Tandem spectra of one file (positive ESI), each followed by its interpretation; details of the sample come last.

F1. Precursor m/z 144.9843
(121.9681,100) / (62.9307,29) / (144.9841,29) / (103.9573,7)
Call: Reads as inorganic or metal-containing ion. It comes off at 901 s.

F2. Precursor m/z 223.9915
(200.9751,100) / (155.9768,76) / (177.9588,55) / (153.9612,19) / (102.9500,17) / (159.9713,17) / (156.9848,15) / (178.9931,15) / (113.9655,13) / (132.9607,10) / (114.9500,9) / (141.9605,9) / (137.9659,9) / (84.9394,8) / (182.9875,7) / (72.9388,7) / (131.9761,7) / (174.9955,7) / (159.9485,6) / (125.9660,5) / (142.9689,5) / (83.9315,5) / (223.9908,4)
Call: Reads as inorganic or metal-containing ion. It comes off at 933 s.

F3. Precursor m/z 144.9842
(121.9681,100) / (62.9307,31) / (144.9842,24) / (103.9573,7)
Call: Reads as inorganic or metal-containing ion. It comes off at 931 s.

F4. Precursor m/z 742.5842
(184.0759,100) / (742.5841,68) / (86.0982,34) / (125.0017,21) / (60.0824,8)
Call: Ion formula probably C41H81N3O6P+. Another ion of the same compound would help confirm this. It comes off at 909 s.

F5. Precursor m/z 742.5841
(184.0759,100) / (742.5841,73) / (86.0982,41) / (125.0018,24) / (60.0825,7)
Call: Ion formula probably C41H81N3O6P+. Another ion of the same compound would help confirm this. It comes off at 903 s.

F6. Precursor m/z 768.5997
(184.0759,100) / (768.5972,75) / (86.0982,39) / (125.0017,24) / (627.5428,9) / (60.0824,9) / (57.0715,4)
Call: Ion formula probably C41H84N3NaO6P+. Another ion of the same compound would help confirm this. It comes off at 891 s.

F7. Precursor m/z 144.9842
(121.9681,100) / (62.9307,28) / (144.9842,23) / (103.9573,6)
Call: Reads as inorganic or metal-containing ion. It comes off at 925 s.

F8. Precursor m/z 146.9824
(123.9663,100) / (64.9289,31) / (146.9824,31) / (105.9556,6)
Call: Reads as inorganic or metal-containing ion. It comes off at 908 s.

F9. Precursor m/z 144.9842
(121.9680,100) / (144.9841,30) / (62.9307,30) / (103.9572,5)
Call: Reads as inorganic or metal-containing ion. It comes off at 890 s.

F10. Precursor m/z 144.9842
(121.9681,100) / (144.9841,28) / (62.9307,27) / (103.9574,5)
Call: Reads as inorganic or metal-containing ion. It comes off at 907 s.

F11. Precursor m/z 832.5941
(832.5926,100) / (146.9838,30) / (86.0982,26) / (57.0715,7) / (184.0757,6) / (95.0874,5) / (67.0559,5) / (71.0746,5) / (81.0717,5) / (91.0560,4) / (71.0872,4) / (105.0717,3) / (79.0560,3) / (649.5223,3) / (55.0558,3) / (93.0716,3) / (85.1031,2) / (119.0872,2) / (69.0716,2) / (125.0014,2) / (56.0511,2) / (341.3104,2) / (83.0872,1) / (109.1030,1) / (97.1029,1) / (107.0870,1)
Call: Ion formula probably C48H82NO10+. The call may need more than this one scan. It comes off at 926 s.

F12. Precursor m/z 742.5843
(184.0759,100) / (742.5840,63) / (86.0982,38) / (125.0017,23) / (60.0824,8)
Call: Ion formula probably C41H81N3O6P+. Another ion of the same compound would help confirm this. It comes off at 892 s.

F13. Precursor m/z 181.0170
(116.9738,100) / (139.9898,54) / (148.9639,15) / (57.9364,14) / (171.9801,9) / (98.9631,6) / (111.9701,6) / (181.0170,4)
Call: Reads as inorganic or metal-containing ion. It comes off at 930 s.

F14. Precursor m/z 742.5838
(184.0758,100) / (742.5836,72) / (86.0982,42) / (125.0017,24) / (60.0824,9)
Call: Ion formula probably C41H81N3O6P+. Another ion of the same compound would help confirm this. It comes off at 916 s.

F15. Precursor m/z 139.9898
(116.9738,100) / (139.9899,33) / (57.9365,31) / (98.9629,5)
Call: Reads as inorganic or metal-containing ion. It comes off at 930 s.

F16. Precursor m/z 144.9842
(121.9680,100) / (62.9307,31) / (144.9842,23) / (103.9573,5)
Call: Reads as inorganic or metal-containing ion. It comes off at 913 s.

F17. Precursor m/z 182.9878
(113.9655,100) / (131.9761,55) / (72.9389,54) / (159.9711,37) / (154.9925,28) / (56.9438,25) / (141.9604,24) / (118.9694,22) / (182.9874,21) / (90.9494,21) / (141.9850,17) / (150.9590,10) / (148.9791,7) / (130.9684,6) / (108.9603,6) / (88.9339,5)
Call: Reads as inorganic or metal-containing ion. It comes off at 888 s.

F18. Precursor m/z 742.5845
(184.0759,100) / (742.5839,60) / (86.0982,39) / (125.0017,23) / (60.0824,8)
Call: A weak lead: SM 34:2;O2, C39H77N2O6P, [M+CH3CN+H]+. Another ion of the same compound would help confirm this. It comes off at 897 s.

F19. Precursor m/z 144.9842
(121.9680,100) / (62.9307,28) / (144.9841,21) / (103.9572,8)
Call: Reads as inorganic or metal-containing ion. It comes off at 919 s.

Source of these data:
Organism: Homo sapiens
Study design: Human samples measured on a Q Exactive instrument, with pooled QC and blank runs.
Method: Q Exactive
Dataset: data grenoble-08-06-2020-blabla
Keywords: chu
